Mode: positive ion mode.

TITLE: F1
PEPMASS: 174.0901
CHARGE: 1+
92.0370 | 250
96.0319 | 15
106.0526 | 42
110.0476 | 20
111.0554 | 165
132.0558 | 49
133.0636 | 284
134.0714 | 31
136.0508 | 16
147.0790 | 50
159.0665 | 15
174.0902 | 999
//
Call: Neutral losses: HCN to 147.0790. Low-mass fragments fit 159.0665 C8H7N4+, 134.0714 C7H8N3+, 132.0558 C7H6N3+. Retention time: 690 s.

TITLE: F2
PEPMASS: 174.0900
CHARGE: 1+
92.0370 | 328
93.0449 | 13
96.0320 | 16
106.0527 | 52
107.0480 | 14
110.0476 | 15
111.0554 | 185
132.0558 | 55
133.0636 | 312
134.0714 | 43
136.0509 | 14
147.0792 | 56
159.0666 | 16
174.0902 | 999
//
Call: Neutral losses: HCN to 147.0792. Low-mass fragments fit 134.0714 C7H8N3+, 132.0558 C7H6N3+. Retention time: 699 s.

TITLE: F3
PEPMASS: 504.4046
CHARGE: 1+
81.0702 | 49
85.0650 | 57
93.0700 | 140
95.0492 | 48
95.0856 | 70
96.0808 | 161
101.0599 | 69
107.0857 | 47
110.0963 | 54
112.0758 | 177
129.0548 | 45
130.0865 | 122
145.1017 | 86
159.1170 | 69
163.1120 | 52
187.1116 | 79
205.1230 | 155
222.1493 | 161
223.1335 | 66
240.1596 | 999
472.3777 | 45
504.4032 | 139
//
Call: Best ion formula, uncertain: C31H54NO4+. This scan alone may not settle the call. Retention time: 701 s.
Assigned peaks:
- 504.4032 = C31H54NO4+ (precursor)
- 472.3777 = C30H50NO3+
- 240.1596 = C13H22NO3+
- 223.1335 = C13H19O3+
- 222.1493 = C13H20NO2+
- 205.1230 = C13H17O2+
- 187.1116 = C13H15O+
- 163.1120 = C11H15O+
- 159.1170 = C12H15+
- 129.0548 = C6H9O3+
- 107.0857 = C8H11+
- 101.0599 = C5H9O2+
- 95.0856 = C7H11+
- 95.0492 = C6H7O+
- 93.0700 = C7H9+
- 85.0650 = C5H9O+
- 81.0702 = C6H9+

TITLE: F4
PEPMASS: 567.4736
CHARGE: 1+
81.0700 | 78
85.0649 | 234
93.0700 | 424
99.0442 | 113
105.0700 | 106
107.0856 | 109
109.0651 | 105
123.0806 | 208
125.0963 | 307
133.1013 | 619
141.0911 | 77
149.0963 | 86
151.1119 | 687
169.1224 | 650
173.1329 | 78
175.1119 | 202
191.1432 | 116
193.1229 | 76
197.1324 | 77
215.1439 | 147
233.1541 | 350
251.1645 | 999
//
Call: Low-mass fragments fit 173.1329 C13H17+, 169.1224 C10H17O2+, 151.1119 C10H15O+, 141.0911 C8H13O2+, 109.0651 C7H9O+, 107.0856 C8H11+, 105.0700 C8H9+, 99.0442 C5H7O2+, 93.0700 C7H9+, 85.0649 C5H9O+, 81.0700 C6H9+. Retention time: 703 s.

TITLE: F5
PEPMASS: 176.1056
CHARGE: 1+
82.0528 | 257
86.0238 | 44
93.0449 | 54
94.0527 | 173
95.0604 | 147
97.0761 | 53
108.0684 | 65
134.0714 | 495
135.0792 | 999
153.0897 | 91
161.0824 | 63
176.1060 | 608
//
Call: Low-mass fragments fit 161.0824 C8H9N4+, 134.0714 C7H8N3+. Retention time: 712 s.

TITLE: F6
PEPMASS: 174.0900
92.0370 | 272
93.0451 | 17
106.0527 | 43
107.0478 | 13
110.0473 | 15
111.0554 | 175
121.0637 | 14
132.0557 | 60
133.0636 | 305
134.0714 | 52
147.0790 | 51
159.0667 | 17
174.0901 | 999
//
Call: Neutral losses: HCN to 147.0790. Low-mass fragments fit 159.0667 C8H7N4+, 134.0714 C7H8N3+, 132.0557 C7H6N3+. Retention time: 712 s.

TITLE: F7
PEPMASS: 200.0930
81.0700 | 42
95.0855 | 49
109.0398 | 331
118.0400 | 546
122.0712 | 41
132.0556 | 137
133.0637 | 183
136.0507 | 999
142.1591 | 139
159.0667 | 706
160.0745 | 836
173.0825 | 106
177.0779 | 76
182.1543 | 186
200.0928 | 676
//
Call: The ion is C10H10N5+. Retention time: 714 s.
Assigned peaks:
- 200.0928 = C10H10N5+ (precursor)
- 173.0825 = C9H9N4+
- 160.0745 = C8H8N4+•
- 159.0667 = C8H7N4+
- 133.0637 = C7H7N3+•
- 132.0556 = C7H6N3+
- 122.0712 = C6H8N3+
- 118.0400 = C6H4N3+

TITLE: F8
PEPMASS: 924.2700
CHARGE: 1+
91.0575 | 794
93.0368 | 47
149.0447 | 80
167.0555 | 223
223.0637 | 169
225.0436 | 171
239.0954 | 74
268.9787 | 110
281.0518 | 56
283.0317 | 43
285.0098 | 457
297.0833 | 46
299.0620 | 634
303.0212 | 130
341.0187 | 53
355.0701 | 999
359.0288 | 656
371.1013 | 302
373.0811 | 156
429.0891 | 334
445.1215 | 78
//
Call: Likely siloxane background ion. Retention time: 716 s.

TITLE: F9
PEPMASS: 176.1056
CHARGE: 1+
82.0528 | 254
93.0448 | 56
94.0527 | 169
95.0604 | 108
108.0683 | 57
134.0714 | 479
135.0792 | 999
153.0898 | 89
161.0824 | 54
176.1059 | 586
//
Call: Low-mass fragments fit 161.0824 C8H9N4+, 134.0714 C7H8N3+. Retention time: 717 s.

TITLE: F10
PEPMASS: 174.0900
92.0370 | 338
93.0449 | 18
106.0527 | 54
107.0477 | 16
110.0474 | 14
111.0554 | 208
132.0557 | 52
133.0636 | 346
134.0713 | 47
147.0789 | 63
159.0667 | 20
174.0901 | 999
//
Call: Neutral losses: HCN to 147.0789. Low-mass fragments fit 159.0667 C8H7N4+, 134.0713 C7H8N3+, 132.0557 C7H6N3+. Retention time: 719 s.

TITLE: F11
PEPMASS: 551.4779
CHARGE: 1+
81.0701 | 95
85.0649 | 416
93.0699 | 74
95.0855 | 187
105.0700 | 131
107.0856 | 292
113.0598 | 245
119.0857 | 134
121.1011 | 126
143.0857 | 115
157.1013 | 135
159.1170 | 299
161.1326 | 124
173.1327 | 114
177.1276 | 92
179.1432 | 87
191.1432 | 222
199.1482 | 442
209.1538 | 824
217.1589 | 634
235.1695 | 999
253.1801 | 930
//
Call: Low-mass fragments fit 173.1327 C13H17+, 161.1326 C12H17+, 159.1170 C12H15+, 157.1013 C12H13+, 143.0857 C11H11+, 119.0857 C9H11+, 113.0598 C6H9O2+, 107.0856 C8H11+, 105.0700 C8H9+, 95.0855 C7H11+, 93.0699 C7H9+, 85.0649 C5H9O+, 81.0701 C6H9+. Retention time: 722 s.

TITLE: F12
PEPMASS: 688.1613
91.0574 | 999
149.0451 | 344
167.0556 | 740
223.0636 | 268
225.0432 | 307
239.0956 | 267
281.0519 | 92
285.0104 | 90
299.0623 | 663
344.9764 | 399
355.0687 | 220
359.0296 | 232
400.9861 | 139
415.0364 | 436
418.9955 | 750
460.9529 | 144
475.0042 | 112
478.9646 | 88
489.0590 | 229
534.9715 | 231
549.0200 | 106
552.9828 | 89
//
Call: Likely siloxane background ion. Retention time: 723 s.

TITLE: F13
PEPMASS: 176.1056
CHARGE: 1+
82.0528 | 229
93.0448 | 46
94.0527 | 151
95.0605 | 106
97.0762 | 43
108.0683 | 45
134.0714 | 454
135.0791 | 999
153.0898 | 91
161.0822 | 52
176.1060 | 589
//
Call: Low-mass fragments fit 161.0822 C8H9N4+, 134.0714 C7H8N3+. Retention time: 723 s.

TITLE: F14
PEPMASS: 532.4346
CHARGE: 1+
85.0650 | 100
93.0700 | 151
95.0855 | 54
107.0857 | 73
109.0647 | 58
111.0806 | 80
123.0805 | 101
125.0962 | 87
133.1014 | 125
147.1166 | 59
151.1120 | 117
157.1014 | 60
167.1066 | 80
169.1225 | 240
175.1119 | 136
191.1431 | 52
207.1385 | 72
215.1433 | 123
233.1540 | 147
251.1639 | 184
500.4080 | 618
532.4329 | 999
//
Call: Neutral losses: CH4O to 500.4080. Low-mass fragments fit 169.1225 C10H17O2+, 157.1014 C12H13+, 151.1120 C10H15O+, 147.1166 C11H15+, 111.0806 C7H11O+, 109.0647 C7H9O+, 107.0857 C8H11+, 95.0855 C7H11+, 93.0700 C7H9+, 85.0650 C5H9O+. Retention time: 725 s.

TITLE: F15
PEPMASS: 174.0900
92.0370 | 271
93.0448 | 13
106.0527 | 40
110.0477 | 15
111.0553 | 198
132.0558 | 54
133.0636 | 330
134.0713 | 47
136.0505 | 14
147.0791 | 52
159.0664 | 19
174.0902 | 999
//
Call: Neutral losses: HCN to 147.0791. Low-mass fragments fit 159.0664 C8H7N4+, 134.0713 C7H8N3+, 132.0558 C7H6N3+. Retention time: 726 s.

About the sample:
Source given for the study: environmental samples
Mass spectrometer: Q Exactive
Study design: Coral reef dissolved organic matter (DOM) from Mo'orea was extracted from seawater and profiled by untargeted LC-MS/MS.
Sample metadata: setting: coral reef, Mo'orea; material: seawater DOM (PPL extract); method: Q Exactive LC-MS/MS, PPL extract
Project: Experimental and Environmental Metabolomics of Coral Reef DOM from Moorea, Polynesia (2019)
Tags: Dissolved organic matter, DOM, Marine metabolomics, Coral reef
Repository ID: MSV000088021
